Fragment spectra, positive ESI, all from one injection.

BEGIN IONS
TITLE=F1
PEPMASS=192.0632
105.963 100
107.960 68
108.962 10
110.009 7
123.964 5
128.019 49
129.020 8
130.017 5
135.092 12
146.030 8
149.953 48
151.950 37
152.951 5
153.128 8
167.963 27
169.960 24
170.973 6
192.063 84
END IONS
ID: Formula: undetermined. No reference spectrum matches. Retention time: 1.6 min.

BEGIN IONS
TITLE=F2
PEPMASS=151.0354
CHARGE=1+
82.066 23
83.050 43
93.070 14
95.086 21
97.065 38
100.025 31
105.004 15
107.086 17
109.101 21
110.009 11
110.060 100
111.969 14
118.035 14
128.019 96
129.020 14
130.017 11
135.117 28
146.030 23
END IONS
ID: Fragments with one fitting formula: 83.050 C5H7O+. Formula: undetermined. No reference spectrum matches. Retention time: 1.5 min.

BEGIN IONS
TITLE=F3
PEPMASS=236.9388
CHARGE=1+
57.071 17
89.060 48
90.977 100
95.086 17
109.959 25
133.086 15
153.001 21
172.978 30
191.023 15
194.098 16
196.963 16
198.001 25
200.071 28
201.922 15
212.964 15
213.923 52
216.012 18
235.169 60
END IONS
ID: Formula: undetermined. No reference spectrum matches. Retention time: 1.7 min.

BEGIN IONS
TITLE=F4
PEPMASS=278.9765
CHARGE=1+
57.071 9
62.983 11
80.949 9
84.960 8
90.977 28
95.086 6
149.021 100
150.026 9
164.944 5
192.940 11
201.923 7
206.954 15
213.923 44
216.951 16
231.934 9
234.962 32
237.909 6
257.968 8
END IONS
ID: Reads as inorganic or metal-containing ion. Retention time: 1.7 min.

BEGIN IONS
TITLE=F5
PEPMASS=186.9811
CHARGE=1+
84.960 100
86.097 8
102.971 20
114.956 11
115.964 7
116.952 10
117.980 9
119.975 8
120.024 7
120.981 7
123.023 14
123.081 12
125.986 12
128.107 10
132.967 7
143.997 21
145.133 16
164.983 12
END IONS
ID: Reads as inorganic or metal-containing ion. Retention time: 1.7 min.

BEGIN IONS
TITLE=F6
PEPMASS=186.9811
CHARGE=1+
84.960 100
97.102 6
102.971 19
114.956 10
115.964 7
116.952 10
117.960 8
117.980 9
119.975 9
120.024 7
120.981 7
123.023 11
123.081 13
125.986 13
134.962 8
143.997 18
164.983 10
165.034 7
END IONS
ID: Reads as inorganic or metal-containing ion. Retention time: 1.5 min.

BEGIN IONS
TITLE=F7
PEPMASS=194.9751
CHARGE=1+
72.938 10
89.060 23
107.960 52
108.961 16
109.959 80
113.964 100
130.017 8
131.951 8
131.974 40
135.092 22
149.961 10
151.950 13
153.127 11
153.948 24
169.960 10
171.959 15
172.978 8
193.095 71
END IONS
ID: Reads as inorganic or metal-containing ion. Retention time: 1.6 min.

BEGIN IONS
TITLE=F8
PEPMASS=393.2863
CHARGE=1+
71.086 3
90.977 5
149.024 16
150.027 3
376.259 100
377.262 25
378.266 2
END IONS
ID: Best ion formula, uncertain: C21H37N4O3+. Retention time: 1.6 min.

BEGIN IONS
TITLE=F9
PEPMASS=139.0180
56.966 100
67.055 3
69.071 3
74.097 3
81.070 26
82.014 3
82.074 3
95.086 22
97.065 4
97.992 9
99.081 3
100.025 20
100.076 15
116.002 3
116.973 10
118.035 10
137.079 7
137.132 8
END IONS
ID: Formula: undetermined. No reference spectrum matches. Retention time: 1.6 min.

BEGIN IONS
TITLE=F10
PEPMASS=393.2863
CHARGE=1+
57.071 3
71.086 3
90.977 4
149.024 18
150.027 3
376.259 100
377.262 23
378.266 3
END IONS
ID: Best ion formula, uncertain: C21H37N4O3+. Retention time: 1.4 min.

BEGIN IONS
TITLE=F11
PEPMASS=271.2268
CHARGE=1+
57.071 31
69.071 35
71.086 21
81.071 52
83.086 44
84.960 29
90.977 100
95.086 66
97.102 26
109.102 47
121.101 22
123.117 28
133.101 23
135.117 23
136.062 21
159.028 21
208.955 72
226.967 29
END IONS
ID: Best ion formula, uncertain: C16H31O3+. Retention time: 1.5 min.
Peaks:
- 57.071: C4H9+
- 69.071: C5H9+
- 71.086: C5H11+
- 81.071: C6H9+ loss of C10H22O3
- 83.086: C6H11+ loss of C10H20O3
- 95.086: C7H11+ loss of C9H20O3
- 97.102: C7H13+ loss of C9H18O3
- 109.102: C8H13+ loss of C8H18O3
- 121.101: C9H13+ loss of C7H18O3
- 123.117: C9H15+ loss of C7H16O3
- 133.101: C10H13+ loss of C6H18O3
- 135.117: C10H15+ loss of C6H16O3

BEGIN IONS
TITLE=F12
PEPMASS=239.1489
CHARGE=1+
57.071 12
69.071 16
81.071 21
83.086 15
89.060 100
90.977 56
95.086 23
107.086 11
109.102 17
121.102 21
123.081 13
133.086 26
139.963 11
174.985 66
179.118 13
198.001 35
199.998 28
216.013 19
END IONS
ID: Tentatively pentaethylene glycol, OCCOCCOCCOCCOCCO or a related isomer (C10H22O6, [M+H]+). This spectrum alone may not be enough to confirm it. Retention time: 1.5 min.
Ranked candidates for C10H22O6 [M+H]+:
- pentaethylene glycol, OCCOCCOCCOCCOCCO, p=0.49
- something else, p=0.51
Peaks:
- 57.071: C4H9+ loss of C6H14O6
- 69.071: C5H9+ loss of C5H14O6
- 81.071: C6H9+ loss of C4H14O6
- 83.086: C6H11+ loss of C4H12O6
- 89.060: C4H9O2+ loss of C6H14O4
- 95.086: C7H11+ loss of C3H12O6
- 107.086: C8H11+ loss of C2H12O6
- 109.102: C8H13+ loss of C2H10O6
- 121.102: C9H13+ loss of CH10O6
- 123.081: C8H11O+ loss of C2H12O5
- 133.086: C6H13O3+ loss of C4H10O3

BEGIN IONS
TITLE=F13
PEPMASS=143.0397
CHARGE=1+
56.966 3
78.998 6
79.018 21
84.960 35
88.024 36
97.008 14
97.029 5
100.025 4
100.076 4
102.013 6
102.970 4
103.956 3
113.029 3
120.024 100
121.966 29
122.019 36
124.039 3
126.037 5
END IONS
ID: Formula: undetermined. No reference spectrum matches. Retention time: 1.6 min.

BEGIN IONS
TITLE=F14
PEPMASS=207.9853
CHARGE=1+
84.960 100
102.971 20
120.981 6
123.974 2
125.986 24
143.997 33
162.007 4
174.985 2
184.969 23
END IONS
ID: Reads as inorganic or metal-containing ion. Retention time: 1.6 min.

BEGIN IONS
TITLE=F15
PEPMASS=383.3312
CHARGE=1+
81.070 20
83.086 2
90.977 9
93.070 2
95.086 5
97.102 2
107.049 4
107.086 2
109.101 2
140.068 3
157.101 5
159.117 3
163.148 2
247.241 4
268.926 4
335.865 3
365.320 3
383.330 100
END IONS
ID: C27H43O+; most likely C27H42O as [M+H]+. No structure assigned. Class: Steroids and steroid derivatives. Retention time: 1.4 min.
Ranked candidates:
- 3,5-cholestadien-7-one, CC(C)CCCC(C)C1CCC2C3C(=O)C=C4C=CCCC4(C)C3CCC12C as [M+H]+, p=0.29
- CC(C)CCCC(C)C1CCC2C3=CC=C4CC(=O)CCC4(C)C3CCC21C as [M+H]+, p=0.13
- 7-Oxocholesterol, CC(C)CCCC(C)C1CCC2C3C(=O)C=C4CC(O)CCC4(C)C3CCC12C as [M+H-H2O]+, p=0.04
- CC(C)CCCC(C)C1CCC2C3C(C=O)=C4C=CCCC4(C)C3CCC12C as [M+H]+, p=0.04
- something else, p=0.50
Peaks:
- 81.070: C6H9+
- 83.086: C6H11+
- 93.070: C7H9+
- 95.086: C7H11+
- 97.102: C7H13+
- 107.049: C7H7O+
- 107.086: C8H11+
- 109.101: C8H13+
- 157.101: C12H13+
- 159.117: C12H15+
- 163.148: C12H19+
- 383.330: precursor

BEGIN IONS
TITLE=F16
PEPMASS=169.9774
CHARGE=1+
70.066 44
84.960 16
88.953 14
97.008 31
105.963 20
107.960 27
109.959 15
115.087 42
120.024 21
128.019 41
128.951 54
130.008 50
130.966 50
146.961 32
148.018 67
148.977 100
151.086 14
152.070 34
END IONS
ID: Reads as iron adduct ion (FeC4H6N2O2+). Retention time: 1.4 min.

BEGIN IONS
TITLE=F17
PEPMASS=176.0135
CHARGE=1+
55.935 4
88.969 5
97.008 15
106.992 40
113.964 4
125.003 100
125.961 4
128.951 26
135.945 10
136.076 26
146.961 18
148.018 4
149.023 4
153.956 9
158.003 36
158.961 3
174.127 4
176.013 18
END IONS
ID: Mass differences fit H2O to 158.003. Formula: undetermined. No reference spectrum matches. Retention time: 1.6 min.

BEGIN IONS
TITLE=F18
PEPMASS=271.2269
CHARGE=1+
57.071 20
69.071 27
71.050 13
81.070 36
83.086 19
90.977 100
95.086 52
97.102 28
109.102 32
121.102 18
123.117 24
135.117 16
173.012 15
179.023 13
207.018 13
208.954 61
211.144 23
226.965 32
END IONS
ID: Best ion formula, uncertain: C16H31O3+. Retention time: 1.7 min.
Peaks:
- 57.071: C4H9+
- 69.071: C5H9+
- 71.050: C4H7O+
- 81.070: C6H9+ loss of C10H22O3
- 83.086: C6H11+ loss of C10H20O3
- 95.086: C7H11+ loss of C9H20O3
- 97.102: C7H13+ loss of C9H18O3
- 109.102: C8H13+ loss of C8H18O3
- 121.102: C9H13+ loss of C7H18O3
- 123.117: C9H15+ loss of C7H16O3
- 135.117: C10H15+ loss of C6H16O3

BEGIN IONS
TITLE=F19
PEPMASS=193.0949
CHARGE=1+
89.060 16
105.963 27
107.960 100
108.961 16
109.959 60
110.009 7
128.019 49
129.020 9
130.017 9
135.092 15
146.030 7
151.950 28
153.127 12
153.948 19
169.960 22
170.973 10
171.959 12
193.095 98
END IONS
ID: Ion formula C8H14N2NaO2+; adduct and structure open. Another ion of the same compound would help confirm this. Some main peaks are unassigned, so the spectrum may be mixed. Retention time: 1.6 min.

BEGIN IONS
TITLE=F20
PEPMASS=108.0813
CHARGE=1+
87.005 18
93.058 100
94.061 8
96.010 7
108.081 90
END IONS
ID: [M+H]+ of C7H9N; probably N-Methylaniline, CNc1ccccc1 or a near isomer. Class: Organonitrogen compounds. Retention time: 1.7 min.
Ranked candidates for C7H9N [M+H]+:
- N-Methylaniline, CNc1ccccc1, p=0.46
- something else, p=0.54
Peaks:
- 93.058: C6H7N+•
- 108.081: precursor

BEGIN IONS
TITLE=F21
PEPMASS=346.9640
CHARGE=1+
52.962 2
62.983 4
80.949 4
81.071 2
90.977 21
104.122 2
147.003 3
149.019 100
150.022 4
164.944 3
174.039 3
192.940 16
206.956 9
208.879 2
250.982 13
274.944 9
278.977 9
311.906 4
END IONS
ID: Reads as inorganic or metal-containing ion. Retention time: 1.5 min.

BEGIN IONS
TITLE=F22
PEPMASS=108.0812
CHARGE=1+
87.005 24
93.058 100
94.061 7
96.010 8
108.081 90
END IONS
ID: [M+H]+ of C7H9N; probably N-Methylaniline, CNc1ccccc1 or a near isomer. Retention time: 1.5 min.
Ranked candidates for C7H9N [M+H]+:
- N-Methylaniline, CNc1ccccc1, p=0.46
- something else, p=0.54
Peaks:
- 93.058: C6H7N+•
- 108.081: precursor

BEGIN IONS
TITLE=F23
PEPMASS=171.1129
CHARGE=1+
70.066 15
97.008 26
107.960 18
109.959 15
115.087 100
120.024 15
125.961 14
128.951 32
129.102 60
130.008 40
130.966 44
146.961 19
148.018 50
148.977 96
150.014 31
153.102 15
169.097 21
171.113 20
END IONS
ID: C8H15N2O2+; most likely C8H14N2O2 as [M+H]+. No structure assigned. Some main peaks are unassigned, so the spectrum may be mixed. Retention time: 1.7 min.

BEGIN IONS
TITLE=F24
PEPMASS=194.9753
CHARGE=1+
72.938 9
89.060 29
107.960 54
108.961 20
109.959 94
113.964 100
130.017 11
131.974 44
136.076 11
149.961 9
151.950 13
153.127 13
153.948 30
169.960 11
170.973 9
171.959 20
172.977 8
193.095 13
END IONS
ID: Reads as inorganic or metal-containing ion. Retention time: 1.4 min.

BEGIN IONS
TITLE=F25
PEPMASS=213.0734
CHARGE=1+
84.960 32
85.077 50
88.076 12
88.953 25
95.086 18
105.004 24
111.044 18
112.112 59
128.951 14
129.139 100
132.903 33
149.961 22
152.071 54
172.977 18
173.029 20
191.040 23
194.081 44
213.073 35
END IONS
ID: Formula: undetermined. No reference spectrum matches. Retention time: 1.5 min.

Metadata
Source: Streptomyces nojiriensis
Acquired on: Q Exactive HF
Study design: Test upload of LC-MS data from Streptomyces nojiriensis, strain JCM3382, with three runs that appear to be replicates.
Strain: JCM3382
Project: Test upload 20210730 test Data set
